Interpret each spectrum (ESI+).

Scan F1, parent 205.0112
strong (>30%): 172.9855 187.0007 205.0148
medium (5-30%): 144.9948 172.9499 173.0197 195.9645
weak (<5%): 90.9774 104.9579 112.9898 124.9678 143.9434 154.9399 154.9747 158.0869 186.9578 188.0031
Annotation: Reads as inorganic or metal-containing ion. A better scan would help confirm this. Confidence 0.67. Eluted at 18.6 min.

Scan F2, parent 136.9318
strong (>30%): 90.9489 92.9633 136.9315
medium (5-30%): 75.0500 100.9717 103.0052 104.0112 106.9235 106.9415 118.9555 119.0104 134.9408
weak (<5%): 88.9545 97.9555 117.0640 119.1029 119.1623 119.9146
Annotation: Reads as inorganic or metal-containing ion. Confidence 0.80. Eluted at 18.4 min.

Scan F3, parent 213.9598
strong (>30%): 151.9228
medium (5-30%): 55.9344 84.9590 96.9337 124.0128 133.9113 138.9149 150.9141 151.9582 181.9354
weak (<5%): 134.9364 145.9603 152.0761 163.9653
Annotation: Reads as inorganic or metal-containing ion. Confidence 0.80. Eluted at 18.6 min.

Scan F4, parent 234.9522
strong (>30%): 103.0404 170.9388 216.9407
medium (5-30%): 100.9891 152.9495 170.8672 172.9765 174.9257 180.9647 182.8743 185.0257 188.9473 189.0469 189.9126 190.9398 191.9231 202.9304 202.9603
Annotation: Reads as inorganic or metal-containing ion. Confidence 0.65. Eluted at 18.4 min.

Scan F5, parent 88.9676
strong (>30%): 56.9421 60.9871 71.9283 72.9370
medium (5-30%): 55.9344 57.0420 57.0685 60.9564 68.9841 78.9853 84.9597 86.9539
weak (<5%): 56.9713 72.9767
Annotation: Reads as inorganic or metal-containing ion. Confidence 0.80. Eluted at 18.6 min.

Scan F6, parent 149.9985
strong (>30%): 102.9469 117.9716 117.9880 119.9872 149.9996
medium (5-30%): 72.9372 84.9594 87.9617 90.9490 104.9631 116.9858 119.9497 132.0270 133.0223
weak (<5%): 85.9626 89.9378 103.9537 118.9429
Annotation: Reads as inorganic or metal-containing ion. Confidence 0.80. Eluted at 18.5 min.

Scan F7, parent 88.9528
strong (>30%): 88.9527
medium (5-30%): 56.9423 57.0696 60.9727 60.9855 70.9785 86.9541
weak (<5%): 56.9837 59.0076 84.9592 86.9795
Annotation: Reads as inorganic or metal-containing ion. Confidence 0.80. Eluted at 18.6 min.

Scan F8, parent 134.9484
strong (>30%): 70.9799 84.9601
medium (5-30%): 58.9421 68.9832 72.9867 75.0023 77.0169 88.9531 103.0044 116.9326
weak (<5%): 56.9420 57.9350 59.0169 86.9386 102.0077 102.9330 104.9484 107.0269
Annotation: Reads as inorganic or metal-containing ion. Confidence 0.80. Eluted at 18.8 min.

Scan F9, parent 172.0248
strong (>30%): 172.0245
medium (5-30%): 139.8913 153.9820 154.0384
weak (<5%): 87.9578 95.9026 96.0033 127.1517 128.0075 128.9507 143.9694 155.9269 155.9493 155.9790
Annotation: Reads as inorganic or metal-containing ion. Confidence 0.65. Eluted at 18.3 min.

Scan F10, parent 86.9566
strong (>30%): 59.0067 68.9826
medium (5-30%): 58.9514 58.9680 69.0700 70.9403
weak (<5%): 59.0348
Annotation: Reads as inorganic or metal-containing ion. A better scan would help confirm this. Confidence 0.78. Eluted at 18.8 min.

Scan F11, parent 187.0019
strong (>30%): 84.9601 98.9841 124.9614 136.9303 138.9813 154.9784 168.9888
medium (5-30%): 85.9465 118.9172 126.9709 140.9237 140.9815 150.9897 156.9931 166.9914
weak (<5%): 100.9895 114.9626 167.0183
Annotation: Reads as inorganic or metal-containing ion. Confidence 0.80. Eluted at 18.8 min.

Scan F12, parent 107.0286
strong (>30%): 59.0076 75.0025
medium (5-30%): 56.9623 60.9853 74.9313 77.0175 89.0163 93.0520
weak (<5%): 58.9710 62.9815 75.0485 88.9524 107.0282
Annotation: Neutral losses: CH2O to 77.0175, CH4O to 75.0025. Eluted at 18.6 min.

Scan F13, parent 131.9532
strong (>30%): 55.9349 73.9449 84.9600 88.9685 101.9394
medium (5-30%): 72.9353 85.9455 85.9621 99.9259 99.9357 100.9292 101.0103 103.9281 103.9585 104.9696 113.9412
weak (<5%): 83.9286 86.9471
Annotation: Reads as inorganic or metal-containing ion. Confidence 0.80. Eluted at 18.8 min.

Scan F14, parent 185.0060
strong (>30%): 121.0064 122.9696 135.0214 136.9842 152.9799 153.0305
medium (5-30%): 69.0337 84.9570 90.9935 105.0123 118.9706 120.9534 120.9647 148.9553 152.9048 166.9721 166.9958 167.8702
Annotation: Reads as inorganic or metal-containing ion. Confidence 0.65. Eluted at 18.3 min.

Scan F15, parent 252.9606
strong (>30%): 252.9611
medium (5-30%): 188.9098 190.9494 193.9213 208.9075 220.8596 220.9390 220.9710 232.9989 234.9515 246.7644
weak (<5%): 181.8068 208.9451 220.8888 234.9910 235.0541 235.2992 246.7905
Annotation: Reads as inorganic or metal-containing ion. Confidence 0.65. Eluted at 18.5 min.

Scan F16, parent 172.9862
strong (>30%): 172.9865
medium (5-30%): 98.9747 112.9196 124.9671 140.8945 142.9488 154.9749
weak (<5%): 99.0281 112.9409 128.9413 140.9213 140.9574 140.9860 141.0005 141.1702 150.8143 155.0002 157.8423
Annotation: Reads as inorganic or metal-containing ion. Confidence 0.65. Eluted at 18.4 min.

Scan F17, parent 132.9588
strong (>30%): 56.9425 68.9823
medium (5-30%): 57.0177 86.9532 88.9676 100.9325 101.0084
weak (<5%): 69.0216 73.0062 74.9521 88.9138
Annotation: Reads as inorganic or metal-containing ion. Confidence 0.80. Eluted at 18.5 min.

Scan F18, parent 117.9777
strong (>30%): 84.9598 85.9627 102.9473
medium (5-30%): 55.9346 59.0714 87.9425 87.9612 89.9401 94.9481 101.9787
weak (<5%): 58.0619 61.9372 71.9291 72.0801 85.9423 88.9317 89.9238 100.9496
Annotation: Reads as inorganic or metal-containing ion. Confidence 0.80. Eluted at 18.5 min.

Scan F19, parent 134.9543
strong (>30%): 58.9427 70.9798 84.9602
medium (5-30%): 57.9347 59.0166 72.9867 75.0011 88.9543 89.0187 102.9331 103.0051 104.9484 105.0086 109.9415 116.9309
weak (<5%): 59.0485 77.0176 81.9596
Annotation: Reads as inorganic or metal-containing ion. Confidence 0.80. Eluted at 18.4 min.

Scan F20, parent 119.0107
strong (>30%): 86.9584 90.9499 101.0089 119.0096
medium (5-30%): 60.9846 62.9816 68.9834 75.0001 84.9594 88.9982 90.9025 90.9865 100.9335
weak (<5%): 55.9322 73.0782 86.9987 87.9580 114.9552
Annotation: Reads as inorganic or metal-containing ion. A better scan would help confirm this. Confidence 0.78. Eluted at 18.5 min.

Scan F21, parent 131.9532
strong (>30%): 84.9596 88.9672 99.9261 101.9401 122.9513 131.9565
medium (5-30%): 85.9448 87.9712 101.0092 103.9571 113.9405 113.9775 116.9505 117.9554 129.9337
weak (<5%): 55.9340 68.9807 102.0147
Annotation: Reads as inorganic or metal-containing ion. Confidence 0.80. Eluted at 18.3 min.

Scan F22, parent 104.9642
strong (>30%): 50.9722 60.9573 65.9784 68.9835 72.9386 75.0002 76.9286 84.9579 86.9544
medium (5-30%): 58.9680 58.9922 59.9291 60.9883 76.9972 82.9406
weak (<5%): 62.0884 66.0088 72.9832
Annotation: Reads as inorganic or metal-containing ion. Confidence 0.80. Eluted at 18.7 min.

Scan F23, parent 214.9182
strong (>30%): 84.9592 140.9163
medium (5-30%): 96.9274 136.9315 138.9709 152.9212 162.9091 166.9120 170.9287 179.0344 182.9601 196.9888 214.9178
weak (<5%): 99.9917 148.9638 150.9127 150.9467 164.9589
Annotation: Reads as inorganic or metal-containing ion. Confidence 0.80. Eluted at 18.6 min.

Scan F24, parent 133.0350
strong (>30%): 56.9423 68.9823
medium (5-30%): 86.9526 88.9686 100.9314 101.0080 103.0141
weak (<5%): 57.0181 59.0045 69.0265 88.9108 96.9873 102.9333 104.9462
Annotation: Likely magnesium adduct ion: MgC3H9O4+. Confidence 0.74. Eluted at 18.6 min.

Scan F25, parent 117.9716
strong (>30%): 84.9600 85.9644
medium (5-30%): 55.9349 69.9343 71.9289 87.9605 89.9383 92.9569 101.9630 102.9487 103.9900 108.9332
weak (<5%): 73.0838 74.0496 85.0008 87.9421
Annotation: Reads as inorganic or metal-containing ion. Confidence 0.80. Eluted at 18.5 min.

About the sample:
Sample origin: Mus musculus
Mass spectrometer: 6545 Q-TOF LC/MS
This injection: material: bronchoalveolar lavage fluid; extract: chloroform-methanol-water (1:3:1); treatment: sham (no EV treatment); latitude and longitude as deposited: 40.00 N, 83.02 W; health: ARDS model
Study: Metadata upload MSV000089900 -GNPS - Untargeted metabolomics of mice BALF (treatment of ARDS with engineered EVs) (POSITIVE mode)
Tags: BALF, Mouse, ARDS, Extracellular vesicles
